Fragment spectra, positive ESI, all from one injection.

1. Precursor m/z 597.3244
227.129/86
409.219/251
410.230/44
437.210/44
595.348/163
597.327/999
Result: Tentative composition C29H50NaO11+. Observed at 6.3 min.
Peaks:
227.129 = C12H19O4+
409.219 = C20H34NaO7+
597.327 = C29H50NaO11+ precursor

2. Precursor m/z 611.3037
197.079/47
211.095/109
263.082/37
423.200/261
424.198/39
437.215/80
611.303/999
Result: Tentative composition C29H48NaO12+. Observed at 6.2 min.
Peaks:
197.079 = C8H14NaO4+
611.303 = C29H48NaO12+ precursor

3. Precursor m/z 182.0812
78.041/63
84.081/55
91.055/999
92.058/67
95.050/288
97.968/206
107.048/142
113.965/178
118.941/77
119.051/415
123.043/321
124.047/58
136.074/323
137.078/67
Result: Ion formula C9H12NO3+; adduct and structure open. Class: Carboxylic acids and derivatives. This scan alone may not settle the call. (p = 0.98). Observed at 0.3 min.
Peaks:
84.081 = C5H10N+ (loss of C4H2O3)
91.055 = C7H7+ (loss of C2H5NO3)
95.050 = C6H7O+ (loss of C3H5NO2)
107.048 = C7H7O+ (loss of C2H5NO2)
123.043 = C7H7O2+ (loss of C2H5NO)

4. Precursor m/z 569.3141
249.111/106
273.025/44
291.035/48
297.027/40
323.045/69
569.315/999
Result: Ion formula C24H50NaO13+; adduct and structure open. Another ion of the same compound would help confirm this. Observed at 3.9 min.

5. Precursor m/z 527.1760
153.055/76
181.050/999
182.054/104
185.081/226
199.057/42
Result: [M+H]+ of C24H30O13; a weak lead is COc1cc(C(=O)OCC2OC(Oc3cc(OC)c(OC)c(OC)c3)C(O)C(O)C2O)cc(OC)c1O or something close to it. Class: Tannins. (p = 0.53). Observed at 4.3 min.
Peaks:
153.055 = C8H9O3+
181.050 = C9H9O4+
185.081 = C9H13O4+
Possible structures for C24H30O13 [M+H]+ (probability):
12% COc1cc(C(=O)OCC2OC(Oc3cc(OC)c(OC)c(OC)c3)C(O)C(O)C2O)cc(OC)c1O
4% COc1cc(OC)c(OC2OC(COC(=O)c3cc(OC)c(O)c(OC)c3)C(O)C(O)C2O)c(OC)c1 (in silico)
84% none of these

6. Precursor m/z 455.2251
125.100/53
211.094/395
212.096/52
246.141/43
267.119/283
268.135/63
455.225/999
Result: Tentative composition C21H36NaO9+. Observed at 5.4 min.
Peaks:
211.094 = C9H16NaO4+
246.141 = C19H18+•
267.119 = C12H20NaO5+
455.225 = C21H36NaO9+ precursor

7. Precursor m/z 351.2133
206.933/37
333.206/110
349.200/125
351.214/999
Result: Tentative composition C18H32NaO5+. Observed at 4.9 min.

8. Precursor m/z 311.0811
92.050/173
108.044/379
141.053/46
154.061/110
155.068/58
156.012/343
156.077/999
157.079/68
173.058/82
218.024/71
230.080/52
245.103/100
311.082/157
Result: Likely Sulfadimethoxine, COc1cc(NS(=O)(=O)c2ccc(N)cc2)nc(OC)n1 (C12H14N4O4S, [M+H]+). Class: Benzene and substituted derivatives. (p = 0.79). Observed at 4.5 min.
Peaks:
92.050 = C6H6N+ (piece *c1ccc(N)cc1)
108.044 = C6H6NO+
154.061 = C6H8N3O2+ (piece *Nc1cc(OC)nc(OC)n1)
156.012 = C6H6NO2S+ (piece *S(=O)(=O)c1ccc(N)cc1)
156.077 = C6H10N3O2+ (piece *Nc1cc(OC)nc(OC)n1)
218.024 = C6H8N3O4S+ (piece *S(=O)(=O)Nc1cc(OC)nc(OC)n1)
245.103 = C12H13N4O2+ (loss of H2O2S)
311.082 = C12H15N4O4S+ precursor
Possible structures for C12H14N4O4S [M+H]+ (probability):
79% Sulfadimethoxine, COc1cc(NS(=O)(=O)c2ccc(N)cc2)nc(OC)n1
9% sulphamoprine, COc1cc(OC)nc(NS(=O)(=O)c2ccc(N)cc2)n1
5% Sulfadoxine, COc1ncnc(NS(=O)(=O)c2ccc(N)cc2)c1OC
7% none of these

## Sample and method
Organism: Homo sapiens
Instrument: maXis
Preparation in this study: C18 reversed-phase UPLC coupled to Bruker Daltonics maXis Impact QTOF mass spectrometer.
Study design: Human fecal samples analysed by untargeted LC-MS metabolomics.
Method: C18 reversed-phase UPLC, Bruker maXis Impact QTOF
Material: feces
Study: ONR - Human- QTOF
